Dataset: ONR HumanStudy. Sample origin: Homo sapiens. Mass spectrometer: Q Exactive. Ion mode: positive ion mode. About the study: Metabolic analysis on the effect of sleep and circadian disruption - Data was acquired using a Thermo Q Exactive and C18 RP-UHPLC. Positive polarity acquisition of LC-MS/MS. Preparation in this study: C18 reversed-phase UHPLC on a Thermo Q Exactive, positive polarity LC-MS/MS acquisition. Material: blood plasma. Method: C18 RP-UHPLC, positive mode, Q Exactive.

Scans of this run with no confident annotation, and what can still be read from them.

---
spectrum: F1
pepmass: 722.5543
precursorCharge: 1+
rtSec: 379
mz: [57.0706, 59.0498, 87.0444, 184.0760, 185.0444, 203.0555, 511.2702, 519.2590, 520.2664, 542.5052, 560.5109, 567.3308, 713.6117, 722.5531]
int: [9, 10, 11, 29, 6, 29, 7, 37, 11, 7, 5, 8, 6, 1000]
Low-mass fragments fit 87.0444 C4H7O2+, 59.0498 C3H7O+, 57.0706 C4H9+. Formula: undetermined. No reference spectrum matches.

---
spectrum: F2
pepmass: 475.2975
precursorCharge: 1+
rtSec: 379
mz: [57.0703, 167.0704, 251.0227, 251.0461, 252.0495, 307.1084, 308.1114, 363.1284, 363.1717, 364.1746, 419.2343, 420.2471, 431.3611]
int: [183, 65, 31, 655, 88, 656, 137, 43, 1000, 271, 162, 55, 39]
Likely formula C28H43O4P ([M+H]+, ion C28H44O4P+). Class: Organic phosphoric acids and derivatives.
Candidates for C28H43O4P [M+H]+, with the chance of each: bis(2,4-ditert-butylphenyl) hydrogen phosphate, CC(C)(C)c1ccc(OP(=O)(O)Oc2ccc(C(C)(C)C)cc2C(C)(C)C)c(C(C)(C)C)c1 0.30; bis(2,6-ditert-butylphenyl) hydrogen phosphate, CC(C)(C)c1cccc(C(C)(C)C)c1OP(=O)(O)Oc1c(C(C)(C)C)cccc1C(C)(C)C 0.07; CC(C)(C)CC(C)(C)c1ccc(OP(=O)(O)Oc2ccc(C(C)(C)CC(C)(C)C)cc2)cc1 0.04; bis(3,5-ditert-butylphenyl) hydrogen phosphate, CC(C)(C)c1cc(OP(=O)(O)Oc2cc(C(C)(C)C)cc(C(C)(C)C)c2)cc(C(C)(C)C)c1 0.03; not listed 0.56
Peak assignments: 57.0703: C4H9+; 251.0461: C12H12O4P+; 307.1084: C16H20O4P+ (C12H24 lost); 363.1717: C20H28O4P+ (C8H16 lost); 419.2343: C24H36O4P+ (C4H8 lost)

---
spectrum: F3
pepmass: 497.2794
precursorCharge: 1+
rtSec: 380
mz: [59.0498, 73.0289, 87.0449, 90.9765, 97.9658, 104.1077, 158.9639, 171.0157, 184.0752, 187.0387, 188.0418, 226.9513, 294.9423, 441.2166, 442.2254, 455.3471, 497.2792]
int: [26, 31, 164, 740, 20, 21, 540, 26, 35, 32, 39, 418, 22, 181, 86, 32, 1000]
The ion is C28H43NaO4P+. This ion alone may not settle the call. Some main peaks are unassigned, so the spectrum may be mixed.

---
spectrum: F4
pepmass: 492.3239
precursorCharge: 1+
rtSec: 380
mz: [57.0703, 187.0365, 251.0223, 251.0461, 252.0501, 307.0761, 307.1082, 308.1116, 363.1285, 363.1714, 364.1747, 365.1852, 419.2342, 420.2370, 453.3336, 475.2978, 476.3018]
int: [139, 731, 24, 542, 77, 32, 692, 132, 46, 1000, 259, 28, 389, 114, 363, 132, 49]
Best ion formula, uncertain: C28H47NO4P+.
Candidates for C28H43O4P [M+NH4]+, with the chance of each: bis(2,4-ditert-butylphenyl) hydrogen phosphate, CC(C)(C)c1ccc(OP(=O)(O)Oc2ccc(C(C)(C)C)cc2C(C)(C)C)c(C(C)(C)C)c1 0.38; not listed 0.62
Peak assignments: 57.0703: C4H9+; 251.0461: C12H12O4P+; 307.1082: C16H20O4P+ (C12H27N lost); 363.1714: C20H28O4P+ (C8H19N lost); 419.2342: C24H36O4P+ (C4H11N lost); 475.2978: C28H44O4P+ (NH3 lost)

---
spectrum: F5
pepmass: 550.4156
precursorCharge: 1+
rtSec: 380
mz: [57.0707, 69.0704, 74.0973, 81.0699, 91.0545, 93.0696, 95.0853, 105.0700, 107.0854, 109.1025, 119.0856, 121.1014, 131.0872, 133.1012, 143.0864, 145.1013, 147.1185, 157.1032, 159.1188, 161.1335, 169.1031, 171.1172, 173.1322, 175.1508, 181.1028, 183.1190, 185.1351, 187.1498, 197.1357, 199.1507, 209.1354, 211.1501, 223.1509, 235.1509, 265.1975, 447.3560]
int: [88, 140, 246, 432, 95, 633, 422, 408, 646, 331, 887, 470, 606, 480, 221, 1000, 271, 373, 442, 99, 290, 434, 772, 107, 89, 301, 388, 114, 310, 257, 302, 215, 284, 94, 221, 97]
Low-mass fragments fit 173.1322 C13H17+, 171.1172 C13H15+, 145.1013 C11H13+, 143.0864 C11H11+, 133.1012 C10H13+, 121.1014 C9H13+, 119.0856 C9H11+, 107.0854 C8H11+, 105.0700 C8H9+, 95.0853 C7H11+, 93.0696 C7H9+, 91.0545 C7H7+, 81.0699 C6H9+, 74.0973 C4H12N+, 69.0704 C5H9+, 57.0707 C4H9+. Formula: undetermined. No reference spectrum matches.

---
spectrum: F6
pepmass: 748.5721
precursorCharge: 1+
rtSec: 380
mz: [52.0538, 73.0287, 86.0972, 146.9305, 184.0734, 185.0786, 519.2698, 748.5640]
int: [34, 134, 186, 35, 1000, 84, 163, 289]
Low-mass fragments fit 86.0972 C5H12N+, 73.0287 C3H5O2+. Formula: undetermined. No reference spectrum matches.

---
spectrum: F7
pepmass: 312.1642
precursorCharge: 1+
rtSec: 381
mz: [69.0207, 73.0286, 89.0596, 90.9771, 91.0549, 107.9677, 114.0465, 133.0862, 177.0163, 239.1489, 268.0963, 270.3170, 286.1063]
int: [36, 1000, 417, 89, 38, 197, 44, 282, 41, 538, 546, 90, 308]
Likely formula C12H22O8 ([M+NH4]+, ion C12H26NO8+).
Candidates for C12H22O8 [M+NH4]+, with the chance of each: O=COCCOCCOCCOCCOCCOC=O (in silico) 0.16; O=C(O)CCOCCOCCOCCOCCC(=O)O 0.05; not listed 0.79
Peak assignments: 73.0286: C3H5O2+; 89.0596: C4H9O2+; 133.0862: C6H13O3+ (C6H13NO5 lost); 239.1489: C10H23O6+ (C2H3NO2 lost)

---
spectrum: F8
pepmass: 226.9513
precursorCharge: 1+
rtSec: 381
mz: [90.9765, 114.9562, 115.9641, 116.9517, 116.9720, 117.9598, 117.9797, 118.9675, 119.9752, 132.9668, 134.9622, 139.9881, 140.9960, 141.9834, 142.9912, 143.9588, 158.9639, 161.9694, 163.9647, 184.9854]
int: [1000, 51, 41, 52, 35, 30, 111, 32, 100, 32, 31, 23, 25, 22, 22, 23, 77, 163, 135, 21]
Likely inorganic or metal-containing ion.

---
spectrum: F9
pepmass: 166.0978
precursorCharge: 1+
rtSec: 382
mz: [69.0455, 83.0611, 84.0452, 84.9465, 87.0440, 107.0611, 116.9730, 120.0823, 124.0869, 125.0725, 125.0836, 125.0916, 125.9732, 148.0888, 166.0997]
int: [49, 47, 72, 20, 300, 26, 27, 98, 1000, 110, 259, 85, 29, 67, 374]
Likely formula C8H11N3O ([M+H]+, ion C8H12N3O+). This scan alone may not settle the call.
Candidates for C8H11N3O [M+H]+, with the chance of each: N-(2,5-dimethylpyrimidin-4-yl)acetamide, CC(=O)Nc1nc(C)ncc1C (in silico) 0.06; N-(4,6-dimethylpyrimidin-2-yl)acetamide, CC(=O)Nc1nc(C)cc(C)n1 0.04; not listed 0.90
Peak assignments: 69.0455: C3H5N2+ (C5H7NO lost); 83.0611: C4H7N2+ (C4H5NO lost); 84.0452: C4H6NO+ (C4H6N2 lost); 124.0869: C6H10N3+ (C2H2O lost)

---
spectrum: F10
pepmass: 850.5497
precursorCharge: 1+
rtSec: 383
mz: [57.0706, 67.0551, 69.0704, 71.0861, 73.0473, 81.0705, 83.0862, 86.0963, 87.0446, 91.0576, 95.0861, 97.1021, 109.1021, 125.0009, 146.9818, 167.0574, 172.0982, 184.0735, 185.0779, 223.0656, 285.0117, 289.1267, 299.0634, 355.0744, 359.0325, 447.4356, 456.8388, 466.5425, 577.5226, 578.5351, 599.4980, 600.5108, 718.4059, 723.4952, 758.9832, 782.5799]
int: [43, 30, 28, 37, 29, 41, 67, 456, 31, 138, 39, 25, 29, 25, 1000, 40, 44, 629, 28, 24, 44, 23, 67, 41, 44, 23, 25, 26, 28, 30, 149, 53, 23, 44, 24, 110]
Low-mass fragments fit 86.0963 C5H12N+, 83.0862 C6H11+. Formula: undetermined. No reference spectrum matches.

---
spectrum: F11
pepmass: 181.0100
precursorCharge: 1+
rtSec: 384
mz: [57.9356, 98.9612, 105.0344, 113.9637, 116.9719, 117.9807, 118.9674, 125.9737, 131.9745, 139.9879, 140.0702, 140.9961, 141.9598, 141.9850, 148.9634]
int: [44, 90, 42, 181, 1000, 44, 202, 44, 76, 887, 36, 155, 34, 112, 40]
Likely inorganic or metal-containing ion. This scan alone may not settle the call.

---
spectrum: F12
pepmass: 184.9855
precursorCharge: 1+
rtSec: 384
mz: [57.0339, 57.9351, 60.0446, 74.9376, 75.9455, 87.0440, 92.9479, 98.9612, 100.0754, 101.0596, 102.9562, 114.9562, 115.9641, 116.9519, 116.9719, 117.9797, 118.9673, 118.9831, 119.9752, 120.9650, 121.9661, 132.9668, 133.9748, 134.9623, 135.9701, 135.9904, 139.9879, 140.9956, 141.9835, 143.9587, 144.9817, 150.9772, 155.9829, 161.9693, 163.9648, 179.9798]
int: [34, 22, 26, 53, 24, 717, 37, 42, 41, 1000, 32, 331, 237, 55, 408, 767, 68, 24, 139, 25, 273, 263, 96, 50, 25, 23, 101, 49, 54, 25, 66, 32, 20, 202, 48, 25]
Likely inorganic or metal-containing ion.

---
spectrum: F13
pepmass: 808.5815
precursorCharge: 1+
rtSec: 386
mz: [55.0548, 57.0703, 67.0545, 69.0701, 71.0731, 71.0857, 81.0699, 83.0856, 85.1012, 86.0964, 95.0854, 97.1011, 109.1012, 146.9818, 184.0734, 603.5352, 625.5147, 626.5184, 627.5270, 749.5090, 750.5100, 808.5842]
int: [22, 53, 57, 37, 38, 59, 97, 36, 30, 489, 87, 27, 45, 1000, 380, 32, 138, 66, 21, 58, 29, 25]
Best ion formula, uncertain: C44H84NNaO8P+. Class: Glycerophospholipids.
Peak assignments: 57.0703: C4H9+; 67.0545: C5H7+; 71.0857: C5H11+; 81.0699: C6H9+; 86.0964: C5H12N+; 95.0854: C7H11+; 109.1012: C8H13+; 146.9818: C2H5NaO4P+; 749.5090: C41H75NaO8P+ (C3H9N lost); 808.5842: precursor

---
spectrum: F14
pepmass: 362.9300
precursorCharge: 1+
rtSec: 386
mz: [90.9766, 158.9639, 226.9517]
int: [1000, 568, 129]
Likely salt cluster ion: C2H9O10SNa6+.

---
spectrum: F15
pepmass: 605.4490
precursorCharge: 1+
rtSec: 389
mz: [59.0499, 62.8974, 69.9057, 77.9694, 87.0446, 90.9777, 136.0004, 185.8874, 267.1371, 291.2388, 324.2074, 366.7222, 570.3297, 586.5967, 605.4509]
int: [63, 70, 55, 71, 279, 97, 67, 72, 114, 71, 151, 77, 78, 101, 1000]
Low-mass fragments fit 87.0446 C4H7O2+, 59.0499 C3H7O+. Formula: undetermined. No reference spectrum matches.

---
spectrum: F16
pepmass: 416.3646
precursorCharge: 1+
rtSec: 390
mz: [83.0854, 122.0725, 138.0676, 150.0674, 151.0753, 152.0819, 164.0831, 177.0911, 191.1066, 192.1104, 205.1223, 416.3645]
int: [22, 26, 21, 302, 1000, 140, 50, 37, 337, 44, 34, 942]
Formula candidates: C24H51NO2P+, score 0.10. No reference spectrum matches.
